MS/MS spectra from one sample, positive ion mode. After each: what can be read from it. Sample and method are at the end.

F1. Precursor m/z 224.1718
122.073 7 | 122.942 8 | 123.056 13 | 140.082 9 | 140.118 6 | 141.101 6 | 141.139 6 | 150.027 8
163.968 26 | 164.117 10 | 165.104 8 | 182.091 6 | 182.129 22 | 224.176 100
Unknown. It comes off at 11.3 min.

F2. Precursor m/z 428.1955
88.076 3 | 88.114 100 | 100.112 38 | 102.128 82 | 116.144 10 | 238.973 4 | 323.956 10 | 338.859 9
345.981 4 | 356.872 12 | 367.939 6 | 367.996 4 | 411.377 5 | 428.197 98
Fragments with one fitting formula: 116.144 C7H18N+, 102.128 C6H16N+, 100.112 C6H14N+. It comes off at 16.1 min.

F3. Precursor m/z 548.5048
88.114 3 | 107.049 17 <C7H7O+> | 121.066 2 | 149.059 38 <C9H9O2+> | 163.112 5 <C11H15O+> | 167.070 21 <C9H11O3+> | 205.119 3 | 219.175 4
419.352 79 <C27H47O3+> | 475.413 100 <C31H55O3+ (loss of C4H11N)> | 489.245 3 | 513.405 3 | 531.474 19 <C35H63O3+ (loss of NH3)> | 548.503 93 <C35H66NO3+ (precursor)>
[M+NH4]+ of C35H62O3; probably Irganox 1076, CCCCCCCCCCCCCCCCCCOC(=O)CCc1cc(C(C)(C)C)c(O)c(C(C)(C)C)c1 or a near isomer. Likely class: Fatty Acyls. It comes off at 12.9 min.
Candidates for C35H62O3 [M+NH4]+, with the chance of each: Irganox 1076, CCCCCCCCCCCCCCCCCCOC(=O)CCc1cc(C(C)(C)C)c(O)c(C(C)(C)C)c1: 0.45; octadecyl 3-(2,3-ditert-butyl-4-hydroxyphenyl)propanoate, CCCCCCCCCCCCCCCCCCOC(=O)CCc1ccc(O)c(C(C)(C)C)c1C(C)(C)C: 0.03; not listed: 0.52

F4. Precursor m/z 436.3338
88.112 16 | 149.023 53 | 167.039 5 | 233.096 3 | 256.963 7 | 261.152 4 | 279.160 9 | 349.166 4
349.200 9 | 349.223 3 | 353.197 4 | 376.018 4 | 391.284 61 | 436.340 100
Fragments with one fitting formula: 88.112 C5H14N+. It comes off at 11.4 min.

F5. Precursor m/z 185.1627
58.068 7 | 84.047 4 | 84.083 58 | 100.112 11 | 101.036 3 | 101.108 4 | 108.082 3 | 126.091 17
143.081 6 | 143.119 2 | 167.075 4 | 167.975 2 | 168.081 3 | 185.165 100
Not annotated. It comes off at 13.0 min.

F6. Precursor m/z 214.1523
85.041 17 | 88.114 4 | 112.967 7 | 113.035 30 <C4H5N2O2+> | 113.952 21 | 127.037 6 | 127.087 40 <C6H11N2O+ (loss of C4H9NO)> | 154.977 12
155.081 29 <C7H11N2O2+ (loss of C3H9N)> | 172.108 4 <C7H14N3O2+ (loss of C3H6)> | 172.144 4 <C8H18N3O+ (loss of C2H2O)> | 172.988 43 | 197.128 61 <C10H17N2O2+ (loss of NH3)> | 214.154 100 <C10H20N3O2+ (precursor)>
Likely formula C10H19N3O2 ([M+H]+, ion C10H20N3O2+). It comes off at 16.4 min.

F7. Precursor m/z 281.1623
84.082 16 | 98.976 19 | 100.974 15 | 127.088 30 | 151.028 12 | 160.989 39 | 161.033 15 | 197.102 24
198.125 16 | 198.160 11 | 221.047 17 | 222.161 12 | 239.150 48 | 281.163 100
Fragments with one fitting formula: 127.088 C6H11N2O+, 84.082 C5H10N+. It comes off at 14.6 min.

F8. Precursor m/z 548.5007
88.113 3 | 102.129 1 | 107.050 15 <C7H7O+> | 149.060 35 <C9H9O2+> | 163.112 6 <C11H15O+> | 167.070 20 <C9H11O3+> | 205.123 4 | 219.173 3
419.351 75 <C27H47O3+> | 475.414 100 <C31H55O3+ (loss of C4H11N)> | 489.253 4 | 531.275 1 | 531.478 15 <C35H63O3+ (loss of NH3)> | 548.504 94 <C35H66NO3+ (precursor)>
[M+NH4]+ of C35H62O3; probably Irganox 1076, CCCCCCCCCCCCCCCCCCOC(=O)CCc1cc(C(C)(C)C)c(O)c(C(C)(C)C)c1 or a near isomer. Likely class: Fatty Acyls. It comes off at 12.0 min.
Candidates for C35H62O3 [M+NH4]+, with the chance of each: Irganox 1076, CCCCCCCCCCCCCCCCCCOC(=O)CCc1cc(C(C)(C)C)c(O)c(C(C)(C)C)c1: 0.45; octadecyl 3-(2,3-ditert-butyl-4-hydroxyphenyl)propanoate, CCCCCCCCCCCCCCCCCCOC(=O)CCc1ccc(O)c(C(C)(C)C)c1C(C)(C)C: 0.03; not listed: 0.52

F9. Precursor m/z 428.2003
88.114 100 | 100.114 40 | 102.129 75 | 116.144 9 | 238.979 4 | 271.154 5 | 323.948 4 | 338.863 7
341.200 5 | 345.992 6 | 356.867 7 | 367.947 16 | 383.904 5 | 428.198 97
Fragments with one fitting formula: 116.144 C7H18N+, 102.129 C6H16N+. It comes off at 13.1 min.

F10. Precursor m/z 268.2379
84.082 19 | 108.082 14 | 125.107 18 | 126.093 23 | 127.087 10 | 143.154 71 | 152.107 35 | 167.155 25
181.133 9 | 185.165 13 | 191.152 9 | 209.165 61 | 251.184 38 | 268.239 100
Precursor loses C3H9N to 209.165. Fragments with one fitting formula: 167.155 C10H19N2+, 143.154 C8H19N2+, 127.087 C6H11N2O+, 125.107 C7H13N2+, 108.082 C7H10N+. It comes off at 15.2 min.

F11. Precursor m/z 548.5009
88.113 2 | 107.050 17 <C7H7O+> | 149.060 40 <C9H9O2+> | 163.112 6 <C11H15O+> | 167.071 21 <C9H11O3+> | 205.122 3 | 219.173 3 | 317.103 2
419.352 93 <C27H47O3+> | 475.414 100 <C31H55O3+ (loss of C4H11N)> | 489.255 3 | 531.414 2 | 531.481 15 <C35H63O3+ (loss of NH3)> | 548.503 100 <C35H66NO3+ (precursor)>
[M+NH4]+ of C35H62O3; probably Irganox 1076, CCCCCCCCCCCCCCCCCCOC(=O)CCc1cc(C(C)(C)C)c(O)c(C(C)(C)C)c1 or a near isomer. Likely class: Fatty Acyls. It comes off at 17.2 min.
Candidates for C35H62O3 [M+NH4]+, with the chance of each: Irganox 1076, CCCCCCCCCCCCCCCCCCOC(=O)CCc1cc(C(C)(C)C)c(O)c(C(C)(C)C)c1: 0.45; octadecyl 3-(2,3-ditert-butyl-4-hydroxyphenyl)propanoate, CCCCCCCCCCCCCCCCCCOC(=O)CCc1ccc(O)c(C(C)(C)C)c1C(C)(C)C: 0.03; not listed: 0.52

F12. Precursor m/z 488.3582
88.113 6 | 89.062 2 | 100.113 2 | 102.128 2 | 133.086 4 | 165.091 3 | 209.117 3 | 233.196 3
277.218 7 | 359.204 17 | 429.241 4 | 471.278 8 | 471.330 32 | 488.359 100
Best ion formula, uncertain: C26H50NO7+. This spectrum alone may not be enough to confirm it. It comes off at 14.5 min.

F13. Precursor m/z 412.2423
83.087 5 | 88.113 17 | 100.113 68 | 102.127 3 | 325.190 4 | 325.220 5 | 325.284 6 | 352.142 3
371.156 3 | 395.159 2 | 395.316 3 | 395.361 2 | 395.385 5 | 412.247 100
Fragments with one fitting formula: 100.113 C6H14N+, 88.113 C5H14N+. It comes off at 11.9 min.

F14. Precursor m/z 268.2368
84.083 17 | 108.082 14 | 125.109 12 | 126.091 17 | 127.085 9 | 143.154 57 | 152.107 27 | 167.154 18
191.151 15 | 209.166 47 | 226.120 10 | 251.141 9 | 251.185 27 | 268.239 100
Fragments with one fitting formula: 167.154 C10H19N2+, 143.154 C8H19N2+. It comes off at 16.4 min.

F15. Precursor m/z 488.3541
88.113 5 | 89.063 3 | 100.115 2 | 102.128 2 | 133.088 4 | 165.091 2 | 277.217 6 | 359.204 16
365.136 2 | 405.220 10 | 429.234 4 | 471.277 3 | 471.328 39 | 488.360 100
Precursor loses NH3 to 471.328. Fragments with one fitting formula: 102.128 C6H16N+. It comes off at 13.8 min.

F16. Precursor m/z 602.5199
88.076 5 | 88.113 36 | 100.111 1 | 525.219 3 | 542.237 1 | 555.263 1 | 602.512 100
Fragments with one fitting formula: 88.113 C5H14N+, 88.076 C4H10NO+. It comes off at 14.6 min.

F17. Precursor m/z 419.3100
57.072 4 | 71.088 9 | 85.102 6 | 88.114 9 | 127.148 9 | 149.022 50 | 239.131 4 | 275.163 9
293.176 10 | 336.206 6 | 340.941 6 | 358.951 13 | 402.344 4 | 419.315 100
Fragments with one fitting formula: 127.148 C9H19+, 85.102 C6H13+. It comes off at 12.2 min.

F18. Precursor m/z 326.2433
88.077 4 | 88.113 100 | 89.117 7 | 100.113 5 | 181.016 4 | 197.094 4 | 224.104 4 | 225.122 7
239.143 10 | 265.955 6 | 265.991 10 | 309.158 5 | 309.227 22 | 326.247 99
Fragments with one fitting formula: 100.113 C6H14N+, 88.113 C5H14N+. Candidate ion formulas, none certain: C17H32N3O3+ 0.09. It comes off at 14.2 min.

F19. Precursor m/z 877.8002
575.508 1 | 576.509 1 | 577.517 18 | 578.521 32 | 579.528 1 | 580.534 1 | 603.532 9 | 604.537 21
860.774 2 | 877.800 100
Best ion formula, uncertain: C55H106NO6+. The selected precursor is its M+1 isotope peak. It comes off at 12.0 min.

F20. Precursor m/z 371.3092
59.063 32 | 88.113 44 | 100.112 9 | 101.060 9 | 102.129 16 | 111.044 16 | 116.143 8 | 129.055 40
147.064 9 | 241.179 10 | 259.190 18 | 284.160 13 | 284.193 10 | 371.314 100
Fragments with one fitting formula: 116.143 C7H18N+, 102.129 C6H16N+, 101.060 C5H9O2+, 100.112 C6H14N+, 88.113 C5H14N+. It comes off at 12.7 min.

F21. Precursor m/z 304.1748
69.035 7 | 88.113 17 | 104.992 7 | 111.117 6 <C8H15+> | 113.060 100 <C6H9O2+> | 183.954 21 | 199.170 13 <C12H23O2+> | 218.939 10
241.196 6 | 244.014 10 | 262.980 44 | 287.151 30 <C14H23O6+ (loss of NH3)> | 287.220 7 | 304.174 92 <C14H26NO6+ (precursor)>
[M+NH4]+ of C14H22O6; a weak lead is C=C(C)C(=O)OCCOCCOCCOC(=O)C(=C)C or something close to it. It comes off at 16.0 min.
Candidates for C14H22O6 [M+NH4]+, with the chance of each: C=C(C)C(=O)OCCOCCOCCOC(=O)C(=C)C: 0.41; not listed: 0.59

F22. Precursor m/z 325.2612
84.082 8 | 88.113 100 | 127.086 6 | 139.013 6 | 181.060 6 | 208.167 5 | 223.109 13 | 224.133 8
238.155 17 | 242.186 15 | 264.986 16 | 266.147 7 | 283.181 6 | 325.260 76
Fragments with one fitting formula: 88.113 C5H14N+. It comes off at 15.0 min.

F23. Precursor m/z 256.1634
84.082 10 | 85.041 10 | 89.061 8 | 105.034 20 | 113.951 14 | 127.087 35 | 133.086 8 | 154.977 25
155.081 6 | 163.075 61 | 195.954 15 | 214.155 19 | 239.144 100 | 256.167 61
Best ion formula, uncertain: C12H22N3O3+. It comes off at 13.4 min.

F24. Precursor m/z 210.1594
59.051 5 | 85.041 3 <C3H5N2O+> | 109.040 7 <C5H5N2O+> | 117.092 3 | 126.066 44 <C5H8N3O+ (loss of C6H12)> | 127.954 4 | 151.049 3 | 151.086 6 <C8H11N2O+ (loss of C3H9N)>
151.122 6 <C9H15N2+ (loss of C2H5NO)> | 168.077 5 | 168.112 35 <C8H14N3O+ (loss of C3H6)> | 168.978 3 | 193.143 10 | 210.159 100 <C11H20N3O+ (precursor)>
Best ion formula, uncertain: C11H20N3O+. This spectrum alone may not be enough to confirm it. It comes off at 12.2 min.

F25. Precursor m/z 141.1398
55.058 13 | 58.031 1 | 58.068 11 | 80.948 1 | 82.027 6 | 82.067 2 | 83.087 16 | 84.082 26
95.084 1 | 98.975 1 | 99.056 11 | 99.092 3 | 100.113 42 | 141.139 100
Best ion formula, uncertain: C8H17N2+. It comes off at 15.4 min.

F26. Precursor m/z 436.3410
88.113 9 | 149.023 52 <C8H5O3+> | 167.033 8 <C8H7O4+> | 261.151 3 | 263.053 4 | 271.976 3 | 279.159 7 <C16H23O4+> | 349.194 4
353.187 5 | 353.225 3 | 376.056 2 | 391.285 55 <C24H39O4+ (loss of C2H7N)> | 419.316 9 <C26H43O4+ (loss of NH3)> | 436.341 100 <C26H46NO4+ (precursor)>
Likely formula C26H42O4 ([M+NH4]+, ion C26H46NO4+). Likely class: Benzene and substituted derivatives. A better scan would help confirm this. It comes off at 14.1 min.

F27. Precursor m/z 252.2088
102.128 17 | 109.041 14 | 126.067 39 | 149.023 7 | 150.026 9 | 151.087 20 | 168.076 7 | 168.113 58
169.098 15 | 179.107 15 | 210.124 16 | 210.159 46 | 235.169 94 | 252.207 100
Fragments with one fitting formula: 102.128 C6H16N+. It comes off at 16.0 min.

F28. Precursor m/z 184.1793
59.063 6 | 82.999 8 | 84.083 14 | 88.112 2 <C5H14N+ (loss of C5H8N2)> | 101.009 3 | 101.108 36 <C5H13N2+ (loss of C5H9N)> | 124.023 5 | 124.076 2
125.107 4 <C7H13N2+ (loss of C3H9N)> | 142.056 3 | 142.094 7 | 143.054 2 | 165.967 3 | 184.181 100 <C10H22N3+ (precursor)>
Best ion formula, uncertain: C10H22N3+. It comes off at 15.1 min.

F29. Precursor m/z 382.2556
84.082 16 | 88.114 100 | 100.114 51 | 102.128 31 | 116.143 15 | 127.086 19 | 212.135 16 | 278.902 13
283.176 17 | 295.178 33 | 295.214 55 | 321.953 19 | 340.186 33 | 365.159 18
Fragments with one fitting formula: 116.143 C7H18N+, 102.128 C6H16N+. It comes off at 15.6 min.

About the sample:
Sample origin: Homo sapiens
Study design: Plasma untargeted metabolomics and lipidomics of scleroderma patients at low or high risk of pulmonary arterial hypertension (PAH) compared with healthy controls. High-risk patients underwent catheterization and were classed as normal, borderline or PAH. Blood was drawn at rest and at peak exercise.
Treatment: rest
Method: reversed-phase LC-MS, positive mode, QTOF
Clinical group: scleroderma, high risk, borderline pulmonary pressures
Material: plasma
Dataset: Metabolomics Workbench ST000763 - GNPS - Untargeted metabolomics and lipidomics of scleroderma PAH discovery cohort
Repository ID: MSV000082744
